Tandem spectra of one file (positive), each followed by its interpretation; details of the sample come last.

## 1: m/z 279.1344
# DOMINANT [> 30 %]
136.072, 116.068
# INTERMEDIATE [5–30 %]
166.085 [C9H12NO2+], 137.078, 120.078, 119.044 [C3H7N2O3+], 110.066, 91.049 [C2H7N2O2+], 70.059
# MINOR [≤ 5 %]
200.072 [C12H10NO2+]
-> [M+H]+ of C14H18N2O4; probably tyrosyl-proline, NC(Cc1ccc(O)cc1)C(=O)N1CCCC1C(=O)O or a near isomer. This scan alone may not settle the call. Observed at 1.9 min.
Chance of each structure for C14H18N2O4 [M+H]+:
- tyrosyl-proline, NC(Cc1ccc(O)cc1)C(=O)N1CCCC1C(=O)O (0.79)
- not listed (0.21)

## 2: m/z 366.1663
# DOMINANT [> 30 %]
120.077
# INTERMEDIATE [5–30 %]
249.125, 201.085 [C8H13N2O4+], 136.076 [C8H10NO+], 103.051 [C3H7N2O2+], 102.051, 90.050, 84.038
# MINOR [≤ 5 %]
219.097 [C8H15N2O5+], 124.108
-> Tentatively Phe-Glu-Ala, CC(NC(=O)C(CCC(=O)O)NC(=O)C(N)Cc1ccccc1)C(=O)O or a related isomer (C17H23N3O6, [M+H]+). Observed at 2.9 min.
Chance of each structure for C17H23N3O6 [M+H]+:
- Phe-Glu-Ala, CC(NC(=O)C(CCC(=O)O)NC(=O)C(N)Cc1ccccc1)C(=O)O (0.21)
- not listed (0.79)

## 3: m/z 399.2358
# DOMINANT [> 30 %]
399.237 [C17H31N6O5+ (precursor)], 286.152
# INTERMEDIATE [5–30 %]
287.157, 271.175 [C12H23N4O3+], 251.109 [C6H15N6O5+], 240.140, 209.092 [C10H13N2O3+], 201.122, 181.097 [C9H13N2O2+], 140.077, 129.098, 120.076 [C3H10N3O2+], 115.082, 112.084, 95.054, 86.092, 84.076, 84.040, 70.059
-> C17H31N6O5+; most likely C17H30N6O5 as [M+H]+. No structure assigned. This scan alone may not settle the call. Observed at 3.1 min.

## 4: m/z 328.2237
# DOMINANT [> 30 %]
215.138 [C10H19N2O3+], 70.060
# INTERMEDIATE [5–30 %]
216.141, 86.092
# MINOR [≤ 5 %]
211.135, 197.129, 183.146, 183.112, 169.132 [C9H17N2O+], 167.151, 136.072, 98.051, 84.039
-> Tentatively Ile-Pro-Val, CCC(C)C(N)C(=O)N1CCCC1C(=O)NC(C(=O)O)C(C)C or a related isomer (C16H29N3O4, [M+H]+). Observed at 3.4 min.
Chance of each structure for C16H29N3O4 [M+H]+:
- Ile-Pro-Val, CCC(C)C(N)C(=O)N1CCCC1C(=O)NC(C(=O)O)C(C)C (0.27)
- Leu-Pro-Val, CC(C)CC(N)C(=O)N1CCCC1C(=O)NC(C(=O)O)C(C)C (0.13)
- not listed (0.60)

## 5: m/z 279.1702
# DOMINANT [> 30 %]
120.077, 86.092
# INTERMEDIATE [5–30 %]
166.084 [C9H12NO2+], 121.081, 103.048
# MINOR [≤ 5 %]
149.055, 93.066 [C2H9N2O2+], 87.097
-> C15H23N2O3+; most likely C15H22N2O3 as [M+H]+. No structure assigned. This scan alone may not settle the call. Observed at 3.6 min.

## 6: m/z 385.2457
# DOMINANT [> 30 %]
215.138 [C10H19N2O3+], 143.115
# INTERMEDIATE [5–30 %]
216.140, 171.109, 86.092, 70.061
# MINOR [≤ 5 %]
129.096, 84.037
-> C18H33N4O5+; most likely C18H32N4O5 as [M+H]+. No structure assigned. This scan alone may not settle the call. Observed at 3.6 min.

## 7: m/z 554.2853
# DOMINANT [> 30 %]
173.126, 166.085 [C9H12NO2+]
# INTERMEDIATE [5–30 %]
354.167 [C16H24N3O6+], 319.151, 318.142, 288.154 [C12H22N3O5+], 270.146, 268.138, 267.131, 249.125, 223.095 [C12H15O4+], 221.128 [C12H17N2O2+], 201.122 [C9H17N2O3+], 189.085, 183.113 [C9H15N2O2+], 174.130, 171.072, 167.086, 162.091, 161.090, 143.077, 136.072 [C3H10N3O3+], 129.098, 120.080 [C8H10N+], 116.067, 110.068, 86.092, 74.052, 70.060
-> C25H40N5O9+; most likely C25H39N5O9 as [M+H]+. No structure assigned. Observed at 3.7 min.
Chance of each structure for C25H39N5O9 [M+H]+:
- CC(C)CC(NC(=O)C(N)CO)C(=O)NC(CO)C(=O)NC(C(=O)NC(Cc1ccccc1)C(=O)O)C(C)O (in silico) (0.07)
- CCC(C)C(NC(=O)C(N)CO)C(=O)NC(CO)C(=O)NC(C(=O)NC(Cc1ccccc1)C(=O)O)C(C)O (in silico) (0.04)
- not listed (0.89)

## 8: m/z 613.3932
# DOMINANT [> 30 %]
215.139 [C10H19N2O3+], 213.159 [C11H21N2O2+], 187.106 [C8H15N2O3+], 185.163 [C10H21N2O+], 86.092
# INTERMEDIATE [5–30 %]
427.292, 399.307, 383.231 [C18H31N4O5+], 327.247 [C15H31N6O2+], 326.242 [C17H32N3O3+], 314.208, 298.141, 296.193, 289.160, 288.155 [C12H22N3O5+], 270.141 [C7H20N5O6+], 269.194 [C8H25N6O4+], 214.164, 199.106, 197.076, 188.110, 187.141, 186.169, 181.093 [C4H13N4O4+], 152.109, 70.059
-> C29H53N6O8+; most likely C29H52N6O8 as [M+H]+. No structure assigned. Observed at 3.9 min.

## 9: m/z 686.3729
# DOMINANT [> 30 %]
345.140, 327.130, 244.092, 229.155 [C11H21N2O3+]
# INTERMEDIATE [5–30 %]
440.214, 346.144, 328.132, 317.146, 310.104, 309.118, 301.118, 245.094, 230.156, 227.067, 133.058, 70.060
# MINOR [≤ 5 %]
458.231, 441.213 [C22H33O9+], 412.219, 353.183, 342.239, 311.110, 302.114, 299.133, 293.077, 292.094, 282.108, 240.098, 228.068, 226.081, 216.097 [C8H14N3O4+], 212.101, 209.057, 187.141, 88.035, 86.091
-> C30H52N7O11+; most likely C30H51N7O11 as [M+H]+. No structure assigned. Observed at 4.0 min.

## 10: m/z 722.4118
# DOMINANT [> 30 %]
624.281, 623.281
# INTERMEDIATE [5–30 %]
625.400, 625.288, 559.286, 526.236, 498.584, 481.229, 480.223, 404.247, 398.240, 341.218, 299.207, 273.116, 227.112, 188.102, 186.123 [C8H16N3O2+], 129.100, 126.050, 86.091
-> Ion formula probably C32H57N7NaO10+. Another ion of the same compound would help confirm this. Observed at 4.9 min.

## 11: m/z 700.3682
# DOMINANT [> 30 %]
215.138 [C10H19N2O3+]
# INTERMEDIATE [5–30 %]
458.243, 374.153, 373.152, 345.157, 342.203, 317.134, 316.129, 288.134 [C15H18N3O3+], 259.108 [C14H15N2O3+], 229.119, 216.140, 201.122, 86.092, 70.060
# MINOR [≤ 5 %]
359.228, 328.122, 260.112, 243.108, 242.154, 231.112, 230.119, 169.132, 143.115, 131.116, 115.049, 84.075
-> Ion formula probably C34H50N7O9+. Observed at 4.9 min.
Chance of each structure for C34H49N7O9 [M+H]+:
- CCC(C)C(NC(=O)CNC(=O)CNC(=O)C(Cc1ccccc1)NC(=O)C1CCC(=O)N1)C(=O)N1CCCC1C(=O)NC(C(=O)O)C(C)C (in silico) (0.11)
- CC(C)CC(NC(=O)CNC(=O)CNC(=O)C(Cc1ccccc1)NC(=O)C1CCC(=O)N1)C(=O)N1CCCC1C(=O)NC(C(=O)O)C(C)C (in silico) (0.03)
- not listed (0.86)

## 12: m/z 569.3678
# DOMINANT [> 30 %]
242.149 [C11H20N3O3+], 229.154 [C11H21N2O3+], 229.117 [C10H17N2O4+], 201.123 [C9H17N2O3+], 129.099, 86.091
# INTERMEDIATE [5–30 %]
551.367, 550.371, 470.262, 469.323 [C25H45N2O6+], 441.334, 440.322 [C22H42N5O4+], 359.235, 355.231, 342.205, 341.219 [C16H29N4O4+], 325.207 [C12H29N4O6+], 257.169, 256.160 [C7H22N5O5+], 230.155, 228.168, 225.122 [C11H17N2O3+], 214.155 [C10H20N3O2+], 208.096 [C11H14NO3+], 202.124, 199.181 [C11H23N2O+], 197.124 [C5H17N4O4+], 185.158, 183.149 [C10H19N2O+], 141.100, 131.116, 101.067, 84.076, 84.039, 70.059
# MINOR [≤ 5 %]
224.139 [C11H18N3O2+]
-> Ion formula probably C27H49N6O7+. Observed at 5.2 min.

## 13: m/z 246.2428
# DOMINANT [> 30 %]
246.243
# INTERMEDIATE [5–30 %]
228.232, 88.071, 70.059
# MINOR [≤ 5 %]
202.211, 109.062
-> Ion formula C14H32NO2+; adduct and structure open. Observed at 5.4 min.

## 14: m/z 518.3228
# DOMINANT [> 30 %]
460.255, 459.250 [C21H41NaO7P+], 104.103
# INTERMEDIATE [5–30 %]
518.324 [C24H50NNaO7P+ (precursor)], 461.261 [C21H43NaO7P+], 314.275, 313.272 [C19H37O3+], 181.085, 146.978, 123.038, 97.059, 86.094
# MINOR [≤ 5 %]
99.038
-> Likely the lipid LPC 16:0 (C24H50NO7P, [M+Na]+). Observed at 7.7 min.

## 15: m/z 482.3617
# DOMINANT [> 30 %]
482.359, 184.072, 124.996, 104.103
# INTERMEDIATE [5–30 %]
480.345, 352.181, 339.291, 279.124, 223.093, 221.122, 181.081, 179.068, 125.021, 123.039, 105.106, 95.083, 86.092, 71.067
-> Ion formula C24H53NO6P+; adduct and structure open. This scan alone may not settle the call. Observed at 7.9 min.

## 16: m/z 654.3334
# DOMINANT [> 30 %]
637.308 [C33H51O8P2+], 582.246, 581.243 [C29H43O8P2+], 525.180 [C25H35O8P2+]
# INTERMEDIATE [5–30 %]
639.307, 638.309, 583.244, 526.184, 469.119 [C21H27O8P2+], 394.080 [C14H22NO8P2+], 393.083 [C15H23O8P2+], 385.188, 381.200, 365.187, 351.169, 341.157, 337.125, 337.025, 311.147, 279.154, 277.171, 267.122 [C14H19O5+], 255.118 [C20H15+], 237.110 [C13H17O4+], 223.097 [C12H15O4+], 219.136 [C14H19O2+], 209.077, 197.080 [C10H13O4+], 193.082, 183.061, 181.083, 179.102, 165.051, 137.055, 123.038, 121.058
-> Ion formula probably C33H54NO8P2+. The call may need more than this one scan. Observed at 9.9 min.
Chance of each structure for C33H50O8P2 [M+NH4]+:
- CC(C)(C)c1ccc(OP2(=O)OCC3(CO2)COP(=O)(Oc2ccc(C(C)(C)C)cc2C(C)(C)C)OC3)c(C(C)(C)C)c1 (0.25)
- not listed (0.75)

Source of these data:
Organism: Homo sapiens
Acquired on: maXis
Material: sputum
Clinical group: cystic fibrosis
Method: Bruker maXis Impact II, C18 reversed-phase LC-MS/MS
Extract: ethyl acetate and methanol
Title: Longitudinal CF Sputum Samples
